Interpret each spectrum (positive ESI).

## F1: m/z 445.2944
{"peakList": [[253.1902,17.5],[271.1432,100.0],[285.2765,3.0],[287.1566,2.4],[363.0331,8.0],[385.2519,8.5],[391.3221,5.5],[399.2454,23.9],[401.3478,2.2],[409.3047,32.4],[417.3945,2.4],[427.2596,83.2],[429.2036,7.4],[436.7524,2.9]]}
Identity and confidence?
Composition C27H41O5+; not identified further. A better scan would help confirm this. Some main peaks are unassigned, so the spectrum may be mixed. tR 3.9 min.

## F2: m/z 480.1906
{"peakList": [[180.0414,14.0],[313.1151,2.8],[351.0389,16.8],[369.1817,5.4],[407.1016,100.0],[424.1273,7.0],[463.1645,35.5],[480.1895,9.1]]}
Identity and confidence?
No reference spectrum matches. No confident formula. Losses from the precursor: NH3 to 463.1645. tR 4.5 min.

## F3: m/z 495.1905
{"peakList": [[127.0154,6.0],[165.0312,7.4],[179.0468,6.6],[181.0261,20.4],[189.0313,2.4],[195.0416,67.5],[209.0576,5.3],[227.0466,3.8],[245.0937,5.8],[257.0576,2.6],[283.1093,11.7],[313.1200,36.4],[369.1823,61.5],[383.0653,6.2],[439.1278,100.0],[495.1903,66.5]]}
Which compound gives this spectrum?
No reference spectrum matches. Ranked ion formulas (unconfirmed): C21H37O9P2+ (score 0.55, explains 100%). If right, neutral C21H36O9P2, [M+H]+. Assuming C21H37O9P2+: main product ions: 439.1278 C17H29O9P2+, 383.0653 C13H21O9P2+, 369.1823 C19H30O5P+, 313.1200 C15H22O5P+, 283.1093 C14H20O4P+, 245.0937 C11H18O4P+, 209.0576 C7H14O5P+, 195.0416 C6H12O5P+, 181.0261 C5H10O5P+, 179.0468 C6H12O4P+, 165.0312 C5H10O4P+, 127.0154 C2H8O4P+. Losses from the precursor: C4H8 to 439.1278. tR 4.4 min.

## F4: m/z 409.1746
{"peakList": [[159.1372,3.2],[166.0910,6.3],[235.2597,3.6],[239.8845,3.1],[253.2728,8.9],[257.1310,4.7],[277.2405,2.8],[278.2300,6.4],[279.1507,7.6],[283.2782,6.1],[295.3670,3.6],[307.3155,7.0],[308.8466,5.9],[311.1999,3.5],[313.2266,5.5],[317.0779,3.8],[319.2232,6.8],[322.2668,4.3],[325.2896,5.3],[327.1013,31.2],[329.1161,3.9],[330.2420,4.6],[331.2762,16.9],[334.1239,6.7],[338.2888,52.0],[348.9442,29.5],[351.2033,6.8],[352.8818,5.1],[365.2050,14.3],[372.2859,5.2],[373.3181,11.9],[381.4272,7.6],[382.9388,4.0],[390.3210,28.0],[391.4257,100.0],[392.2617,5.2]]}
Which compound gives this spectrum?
Best ion formula, uncertain: C23H25N2O5+. A better scan would help confirm this. tR 4.7 min.

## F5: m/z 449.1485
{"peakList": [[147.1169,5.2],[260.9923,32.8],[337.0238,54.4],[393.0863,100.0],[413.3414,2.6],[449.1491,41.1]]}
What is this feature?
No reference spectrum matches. Ranked ion formulas (unconfirmed): C19H31O8P2+ (score 0.14, explains 87%). Losses from the precursor: C4H8 to 393.0863. By mass alone: 147.1169 C11H15+. tR 5.1 min.

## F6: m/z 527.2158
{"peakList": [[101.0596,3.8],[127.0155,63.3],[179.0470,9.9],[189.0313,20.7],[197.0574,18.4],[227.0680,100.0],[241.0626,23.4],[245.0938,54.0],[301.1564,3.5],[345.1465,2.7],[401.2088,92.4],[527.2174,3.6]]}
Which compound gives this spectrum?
Ion C22H41O10P2+, likely [M+H]+ of C22H40O10P2; structure open. tR 4.4 min.
Peak assignments: m/z 527.2174 C22H41O10P2+ precursor | m/z 401.2088 C20H34O6P+ | m/z 245.0938 C11H18O4P+ | m/z 241.0626 C11H14O4P+ | m/z 227.0680 C7H16O6P+ | m/z 197.0574 C6H14O5P+ | m/z 189.0313 C7H10O4P+ | m/z 179.0470 C6H12O4P+ | m/z 127.0155 C2H8O4P+
Ranked candidates for C22H40O10P2 [M+H]+: 14% COP(=O)(OC)OCC(CO)(CO)COP(=O)(OC)Oc1ccc(C(C)(C)C)cc1C(C)(C)C (in silico) | 86% not listed

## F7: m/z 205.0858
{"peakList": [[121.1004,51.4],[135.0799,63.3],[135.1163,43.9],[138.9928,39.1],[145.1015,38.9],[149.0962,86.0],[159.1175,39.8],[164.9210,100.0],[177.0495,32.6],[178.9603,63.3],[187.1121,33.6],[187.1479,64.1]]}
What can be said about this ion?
Best ion formula, uncertain: C12H13O3+. A better scan would help confirm this. tR 4.0 min.

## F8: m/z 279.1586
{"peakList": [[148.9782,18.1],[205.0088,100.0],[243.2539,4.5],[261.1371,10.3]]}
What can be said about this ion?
Composition C16H23O4+; not identified further. A better scan would help confirm this. Some main peaks are unassigned, so the spectrum may be mixed. tR 4.7 min.

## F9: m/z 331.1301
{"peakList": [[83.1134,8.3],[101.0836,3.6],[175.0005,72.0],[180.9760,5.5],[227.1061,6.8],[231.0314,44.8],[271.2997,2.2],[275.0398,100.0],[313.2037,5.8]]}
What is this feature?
Best ion formula, uncertain: C18H15N6O+. May be an in-source fragment. Some main peaks are unassigned, so the spectrum may be mixed. tR 4.7 min.

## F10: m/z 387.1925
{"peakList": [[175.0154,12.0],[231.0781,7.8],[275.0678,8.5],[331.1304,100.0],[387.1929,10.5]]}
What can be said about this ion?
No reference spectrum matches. Ranked ion formulas (unconfirmed): C19H32O6P+ (score 0.57, explains 100%). Assuming C19H32O6P+: assigned ions: 331.1304 C15H24O6P+, 275.0678 C11H16O6P+, 231.0781 C10H16O4P+, 175.0154 C6H8O4P+. Losses from the precursor: C4H8 to 331.1304. tR 4.7 min.

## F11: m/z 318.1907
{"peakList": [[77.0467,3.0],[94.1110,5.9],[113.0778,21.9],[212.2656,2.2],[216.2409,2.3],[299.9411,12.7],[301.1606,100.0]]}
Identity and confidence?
Best ion formula, uncertain: C15H28NO6+. A better scan would help confirm this. tR 3.8 min.

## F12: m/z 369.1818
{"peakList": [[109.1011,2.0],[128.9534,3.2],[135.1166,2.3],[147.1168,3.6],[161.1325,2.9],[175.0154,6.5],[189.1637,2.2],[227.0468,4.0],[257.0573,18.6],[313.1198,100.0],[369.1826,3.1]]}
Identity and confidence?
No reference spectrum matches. Ranked ion formulas (unconfirmed): C19H30O5P+ (score 0.58, explains 84%). If right, neutral C19H29O5P, [M+H]+. Assuming C19H30O5P+: fragment formulas: 313.1198 C15H22O5P+, 257.0573 C11H14O5P+, 227.0468 C10H12O4P+, 175.0154 C6H8O4P+. Losses from the precursor: C4H8 to 313.1198. tR 4.9 min.

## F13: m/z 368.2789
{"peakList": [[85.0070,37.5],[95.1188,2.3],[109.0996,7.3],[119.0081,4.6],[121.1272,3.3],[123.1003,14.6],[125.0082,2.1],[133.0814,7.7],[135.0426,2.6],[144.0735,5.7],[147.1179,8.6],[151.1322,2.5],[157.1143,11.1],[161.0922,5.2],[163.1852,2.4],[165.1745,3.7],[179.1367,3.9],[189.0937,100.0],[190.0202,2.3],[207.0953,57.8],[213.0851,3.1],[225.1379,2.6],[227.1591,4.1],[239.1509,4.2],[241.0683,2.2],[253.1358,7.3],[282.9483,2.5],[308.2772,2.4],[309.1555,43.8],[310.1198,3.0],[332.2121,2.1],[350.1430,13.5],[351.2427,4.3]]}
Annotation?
Best ion formula, uncertain: C21H38NO4+. A better scan would help confirm this. Some main peaks are unassigned, so the spectrum may be mixed. tR 4.1 min.

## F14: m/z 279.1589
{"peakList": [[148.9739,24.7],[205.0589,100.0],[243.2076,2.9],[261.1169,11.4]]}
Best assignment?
Composition C16H23O4+; not identified further. A better scan would help confirm this. Some main peaks are unassigned, so the spectrum may be mixed. tR 3.9 min.

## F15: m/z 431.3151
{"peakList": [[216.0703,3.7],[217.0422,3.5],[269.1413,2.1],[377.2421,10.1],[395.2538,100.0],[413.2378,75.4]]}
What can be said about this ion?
Composition C27H43O4+; not identified further. A better scan would help confirm this. Some main peaks are unassigned, so the spectrum may be mixed. tR 4.0 min.

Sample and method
Organism: Homo sapiens
MS platform: LTQ Velos ETD
Sample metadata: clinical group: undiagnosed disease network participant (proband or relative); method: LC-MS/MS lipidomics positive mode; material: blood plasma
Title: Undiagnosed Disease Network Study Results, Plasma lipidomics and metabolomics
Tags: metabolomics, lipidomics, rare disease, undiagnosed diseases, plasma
